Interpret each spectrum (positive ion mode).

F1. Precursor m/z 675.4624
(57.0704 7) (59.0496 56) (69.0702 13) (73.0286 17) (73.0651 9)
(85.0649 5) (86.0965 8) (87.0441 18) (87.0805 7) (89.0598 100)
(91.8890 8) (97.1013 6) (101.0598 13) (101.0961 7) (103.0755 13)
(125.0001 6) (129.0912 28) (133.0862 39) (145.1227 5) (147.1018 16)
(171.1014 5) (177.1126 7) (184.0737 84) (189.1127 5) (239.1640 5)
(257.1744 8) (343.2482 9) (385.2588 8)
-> Small ions: 147.1018 C7H15O3+, 133.0862 C6H13O3+, 129.0912 C7H13O2+, 103.0755 C5H11O2+, 101.0961 C6H13O+, 101.0598 C5H9O2+, 97.1013 C7H13+, 89.0598 C4H9O2+, 87.0805 C5H11O+, 87.0441 C4H7O2+, 86.0965 C5H12N+, 73.0651 C4H9O+, 73.0286 C3H5O2+, 69.0702 C5H9+, 59.0496 C3H7O+, 57.0704 C4H9+. Possible markers: 133.0862 (polyethylene glycol unit), 89.0598 (polyethylene glycol unit). No confident formula. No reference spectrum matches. It comes off at 6.5 min.

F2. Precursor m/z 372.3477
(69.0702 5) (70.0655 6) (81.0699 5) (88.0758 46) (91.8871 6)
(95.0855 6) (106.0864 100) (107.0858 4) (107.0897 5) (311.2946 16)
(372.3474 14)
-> Likely N,N-bis(2-hydroxyethyl)octadecanamide, CCCCCCCCCCCCCCCCCC(=O)N(CCO)CCO or a close isomer (C22H45NO3, [M+H]+). Likely class: Fatty Acyls. Confidence 0.74. It comes off at 6.6 min.
Ranked candidates for C22H45NO3 [M+H]+: N,N-bis(2-hydroxyethyl)octadecanamide, CCCCCCCCCCCCCCCCCC(=O)N(CCO)CCO 74%; none of these 26%
Assigned peaks: 69.0702 = C5H9+; 70.0655 = C4H8N+; 81.0699 = C6H9+; 88.0758 = C4H10NO+; 95.0855 = C7H11+; 106.0864 = C4H12NO2+; 107.0858 = C8H11+; 311.2946 = C20H39O2+ (C2H7NO lost); 372.3474 = C22H46NO3+ precursor

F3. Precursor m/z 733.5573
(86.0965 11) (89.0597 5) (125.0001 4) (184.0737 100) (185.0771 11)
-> Small ions: 89.0597 C4H9O2+, 86.0965 C5H12N+. No confident formula. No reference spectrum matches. It comes off at 6.7 min.

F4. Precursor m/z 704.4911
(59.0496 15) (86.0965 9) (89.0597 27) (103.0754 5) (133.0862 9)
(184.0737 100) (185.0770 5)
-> Small ions: 133.0862 C6H13O3+, 89.0597 C4H9O2+, 86.0965 C5H12N+, 59.0496 C3H7O+. Possible markers: 89.0597 (polyethylene glycol unit). No confident formula. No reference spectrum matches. It comes off at 6.7 min.

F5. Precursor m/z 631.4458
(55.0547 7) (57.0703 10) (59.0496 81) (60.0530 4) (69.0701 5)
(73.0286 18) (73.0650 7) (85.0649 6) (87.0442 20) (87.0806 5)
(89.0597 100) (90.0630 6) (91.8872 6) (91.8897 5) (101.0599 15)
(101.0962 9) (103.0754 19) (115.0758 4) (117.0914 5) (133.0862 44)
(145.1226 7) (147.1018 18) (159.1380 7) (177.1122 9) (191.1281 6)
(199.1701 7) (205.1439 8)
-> Small ions: 159.1380 C9H19O2+, 147.1018 C7H15O3+, 145.1226 C8H17O2+, 133.0862 C6H13O3+, 103.0754 C5H11O2+, 101.0962 C6H13O+, 101.0599 C5H9O2+, 89.0597 C4H9O2+, 87.0442 C4H7O2+, 85.0649 C5H9O+, 73.0650 C4H9O+, 73.0286 C3H5O2+, 69.0701 C5H9+, 59.0496 C3H7O+, 57.0703 C4H9+, 55.0547 C4H7+. Possible markers: 133.0862 (polyethylene glycol unit), 89.0597 (polyethylene glycol unit). No confident formula. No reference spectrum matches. It comes off at 6.7 min.

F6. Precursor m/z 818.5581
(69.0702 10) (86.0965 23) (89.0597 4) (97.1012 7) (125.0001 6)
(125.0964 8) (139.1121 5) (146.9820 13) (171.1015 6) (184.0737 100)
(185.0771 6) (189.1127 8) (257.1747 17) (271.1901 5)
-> Small ions: 171.1015 C9H15O3+, 125.0964 C8H13O+, 97.1012 C7H13+, 86.0965 C5H12N+, 69.0702 C5H9+. No confident formula. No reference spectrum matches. It comes off at 6.7 min.

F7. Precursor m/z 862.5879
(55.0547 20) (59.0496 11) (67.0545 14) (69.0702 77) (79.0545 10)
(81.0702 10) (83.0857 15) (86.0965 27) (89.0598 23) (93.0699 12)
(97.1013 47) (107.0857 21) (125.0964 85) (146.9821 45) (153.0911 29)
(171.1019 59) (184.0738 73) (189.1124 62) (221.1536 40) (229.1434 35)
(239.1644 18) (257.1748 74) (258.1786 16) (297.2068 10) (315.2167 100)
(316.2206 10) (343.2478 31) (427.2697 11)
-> Small ions: 171.1019 C9H15O3+, 153.0911 C9H13O2+, 125.0964 C8H13O+, 107.0857 C8H11+, 97.1013 C7H13+, 93.0699 C7H9+, 89.0598 C4H9O2+, 86.0965 C5H12N+, 83.0857 C6H11+, 81.0702 C6H9+, 79.0545 C6H7+, 69.0702 C5H9+, 67.0545 C5H7+, 59.0496 C3H7O+, 55.0547 C4H7+. Possible markers: 89.0598 (polyethylene glycol unit). No confident formula. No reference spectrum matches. It comes off at 6.7 min.

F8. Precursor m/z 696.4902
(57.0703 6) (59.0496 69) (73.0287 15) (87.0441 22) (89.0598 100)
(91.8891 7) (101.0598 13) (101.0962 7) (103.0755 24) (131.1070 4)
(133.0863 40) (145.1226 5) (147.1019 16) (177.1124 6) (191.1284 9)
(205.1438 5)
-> Ion formula probably C35H70NO12+. The call may need more than this one scan. Confidence 0.61. It comes off at 6.7 min.
Assigned peaks: 57.0703 = C4H9+; 59.0496 = C3H7O+; 73.0287 = C3H5O2+; 87.0441 = C4H7O2+; 89.0598 = C4H9O2+; 101.0598 = C5H9O2+; 101.0962 = C6H13O+; 103.0755 = C5H11O2+; 131.1070 = C7H15O2+; 133.0863 = C6H13O3+; 145.1226 = C8H17O2+; 147.1019 = C7H15O3+; 177.1124 = C8H17O4+; 191.1284 = C9H19O4+; 205.1438 = C10H21O4+

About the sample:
Organism or sample type: Homo sapiens
Acquired on: Q Exactive
Study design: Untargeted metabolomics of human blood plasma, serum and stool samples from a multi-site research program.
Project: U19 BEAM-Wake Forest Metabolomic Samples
